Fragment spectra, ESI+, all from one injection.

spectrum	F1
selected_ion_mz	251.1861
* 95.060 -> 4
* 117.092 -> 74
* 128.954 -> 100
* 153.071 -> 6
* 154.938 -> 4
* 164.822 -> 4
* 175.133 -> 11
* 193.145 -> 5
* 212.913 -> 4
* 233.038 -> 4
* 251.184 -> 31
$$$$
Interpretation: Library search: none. No confident formula. Fragments with one fitting formula: 117.092 C6H13O2+. It comes off at 2.9 min.

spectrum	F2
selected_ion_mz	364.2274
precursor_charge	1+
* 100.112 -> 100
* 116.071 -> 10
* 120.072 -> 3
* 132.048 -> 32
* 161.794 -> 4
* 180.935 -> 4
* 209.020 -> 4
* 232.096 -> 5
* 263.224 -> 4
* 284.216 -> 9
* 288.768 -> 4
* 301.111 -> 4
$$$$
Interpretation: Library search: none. No confident formula. Fragments with one fitting formula: 116.071 C5H10NO2+, 100.112 C6H14N+. It comes off at 2.9 min.

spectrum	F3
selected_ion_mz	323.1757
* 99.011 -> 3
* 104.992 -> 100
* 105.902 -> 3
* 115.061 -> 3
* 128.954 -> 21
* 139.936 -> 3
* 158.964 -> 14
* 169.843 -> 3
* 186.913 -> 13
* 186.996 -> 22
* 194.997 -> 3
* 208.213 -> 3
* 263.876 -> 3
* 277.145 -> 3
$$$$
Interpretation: Tentative composition C20H23N2O2+. This scan alone may not settle the call. Much of the strong signal is not assigned to this ion. It comes off at 2.9 min.

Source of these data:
Species: Homo sapiens
Mass spectrometer: LTQ Orbitrap Velos
Material: cells
Strain: HEK293T-ACE2
Treatment: SARS-CoV-2 infection (USA-WA1/2020)
Data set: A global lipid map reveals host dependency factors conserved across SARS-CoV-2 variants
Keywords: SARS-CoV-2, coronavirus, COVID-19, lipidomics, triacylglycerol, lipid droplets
